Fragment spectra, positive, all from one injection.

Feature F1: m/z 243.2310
small [≤ 10 %]: 144.106 215.093 | large [> 10 %]: 201.185 [C12H25O2+ (C3H6 lost)] 215.202 [C13H27O2+ (C2H4 lost)] 243.230 [C15H31O2+ (precursor)]
Call: Tentatively Ethyl tridecanoate, CCCCCCCCCCCCC(=O)OCC or a related isomer (C15H30O2, [M+H]+). Class: Fatty Acyls. Confidence 0.51. RT 478 s.
Chance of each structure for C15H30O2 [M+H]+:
Ethyl tridecanoate, CCCCCCCCCCCCC(=O)OCC: 41%
Methyl tetradecanoate, CCCCCCCCCCCCCC(=O)OC: 5%
none of these: 54%

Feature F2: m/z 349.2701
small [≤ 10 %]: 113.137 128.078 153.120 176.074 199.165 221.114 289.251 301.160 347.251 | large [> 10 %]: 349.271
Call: Tentative composition C22H37O3+. A better scan would help confirm this. RT 473 s.

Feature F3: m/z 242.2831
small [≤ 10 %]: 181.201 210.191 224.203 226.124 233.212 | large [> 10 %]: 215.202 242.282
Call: The ion is C16H36N+. A better scan would help confirm this. RT 473 s.

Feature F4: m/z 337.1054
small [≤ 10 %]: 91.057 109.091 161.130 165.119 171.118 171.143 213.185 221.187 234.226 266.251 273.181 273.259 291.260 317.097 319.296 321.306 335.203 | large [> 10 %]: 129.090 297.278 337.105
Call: Tentative composition C18H18NaO5+. A better scan would help confirm this. RT 481 s.

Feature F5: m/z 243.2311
small [≤ 10 %]: 95.087 97.101 [C7H13+ (C8H18O2 lost)] 109.103 139.117 171.100 177.161 186.155 192.177 216.200 | large [> 10 %]: 215.200 [C13H27O2+ (C2H4 lost)] 233.210 243.231 [C15H31O2+ (precursor)]
Call: Tentative composition C15H31O2+. A better scan would help confirm this. Confidence 0.84. RT 475 s.
Chance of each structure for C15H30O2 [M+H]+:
Ethyl tridecanoate, CCCCCCCCCCCCC(=O)OCC: 20%
butyl undecanoate, CCCCCCCCCCC(=O)OCCCC: 9%
Hexyl nonanoate, CCCCCCCCC(=O)OCCCCCC: 9%
2-methylpropyl undecanoate, CCCCCCCCCCC(=O)OCC(C)C: 5%
none of these: 57%

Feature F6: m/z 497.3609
small [≤ 10 %]: 135.075 176.119 177.110 186.133 193.084 243.169 257.231 278.226 339.299 355.279 356.265 379.260 [C24H36NaO2+ (C6H14O2 lost)] 399.337 413.259 413.321 420.370 433.377 440.333 461.348 481.443 495.325 495.554 | large [> 10 %]: 381.273 [C24H38NaO2+ (C6H12O2 lost)] 382.278 419.368 423.282 439.314 [C27H44NaO3+ (C3H6O lost)] 497.357 [C30H50NaO4+ (precursor)]
Call: Likely formula C30H50O4 ([M+Na]+, ion C30H50NaO4+). A better scan would help confirm this. Confidence 0.88. RT 475 s.

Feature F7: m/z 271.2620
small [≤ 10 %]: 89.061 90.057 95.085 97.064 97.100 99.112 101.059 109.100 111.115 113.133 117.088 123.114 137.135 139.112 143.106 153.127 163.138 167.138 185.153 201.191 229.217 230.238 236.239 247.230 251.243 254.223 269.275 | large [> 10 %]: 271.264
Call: The ion is C17H35O2+. RT 470 s.

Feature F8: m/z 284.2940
large [> 10 %]: 85.100 [C6H13+ (C12H25NO lost)] 97.102 101.055 103.075 113.131 [C8H17+ (C10H21NO lost)] 141.164 [C10H21+ (C8H17NO lost)] 142.172 155.183 169.194 [C12H25+ (C6H13NO lost)] 225.257 [C16H33+ (C2H5NO lost)] 227.200 242.284 [C16H36N+ (C2H2O lost)] 243.227 282.278
Call: Likely formula C18H37NO ([M+H]+, ion C18H38NO+). Confidence 0.87. RT 483 s.
Chance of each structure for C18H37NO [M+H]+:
8-ethyl-3,3,6,8,9-pentamethyl-2-nitrosoundecane, CCC(C)C(C)(CC)CC(C)CCC(C)(C)C(C)N=O: 8%
N-hexadecylacetamide, CCCCCCCCCCCCCCCCNC(C)=O: 5%
none of these: 87%

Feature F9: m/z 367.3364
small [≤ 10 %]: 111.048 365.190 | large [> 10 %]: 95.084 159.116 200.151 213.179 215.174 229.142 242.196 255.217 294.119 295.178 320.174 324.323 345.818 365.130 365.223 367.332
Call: Tentative composition C27H43+. A better scan would help confirm this. Some main peaks are unassigned, so the spectrum may be mixed. RT 482 s.

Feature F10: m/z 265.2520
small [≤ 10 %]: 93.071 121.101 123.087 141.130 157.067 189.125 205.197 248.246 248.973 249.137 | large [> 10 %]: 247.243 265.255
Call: Fragments with one fitting formula: 121.101 C9H13+, 93.071 C7H9+. RT 470 s.

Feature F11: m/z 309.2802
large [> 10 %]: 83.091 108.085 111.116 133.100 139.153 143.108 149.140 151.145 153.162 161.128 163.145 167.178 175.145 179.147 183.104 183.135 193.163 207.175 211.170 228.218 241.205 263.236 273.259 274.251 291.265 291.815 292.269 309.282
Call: Tentative composition C20H37O2+. Some main peaks are unassigned, so the spectrum may be mixed. RT 479 s.

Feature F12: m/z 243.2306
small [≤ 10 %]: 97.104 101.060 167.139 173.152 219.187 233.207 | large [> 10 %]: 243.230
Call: The ion is C15H31O2+. A better scan would help confirm this. RT 483 s.

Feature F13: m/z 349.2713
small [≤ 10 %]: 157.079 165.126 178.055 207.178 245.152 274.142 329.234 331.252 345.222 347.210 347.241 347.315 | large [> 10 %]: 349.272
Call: Tentative composition C22H37O3+. A better scan would help confirm this. RT 471 s.

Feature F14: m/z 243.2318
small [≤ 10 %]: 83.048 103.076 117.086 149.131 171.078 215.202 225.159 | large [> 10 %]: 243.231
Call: Likely formula C15H30O2 ([M+H]+, ion C15H31O2+). RT 481 s.

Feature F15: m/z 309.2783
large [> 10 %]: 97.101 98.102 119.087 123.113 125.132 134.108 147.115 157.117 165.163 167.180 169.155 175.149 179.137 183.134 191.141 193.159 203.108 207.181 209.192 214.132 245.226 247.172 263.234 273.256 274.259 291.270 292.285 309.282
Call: The ion is C20H37O2+. RT 477 s.

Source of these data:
Organism: Homo sapiens
Instrument: maXis
Preparation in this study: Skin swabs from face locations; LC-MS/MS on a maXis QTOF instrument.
This injection: material: facial skin swab; treatment: Colgate facial cleanser; time: day 14, 24 hours after use
Study: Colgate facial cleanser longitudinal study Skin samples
Tags: Facial cleanser, skin, temporal
MassIVE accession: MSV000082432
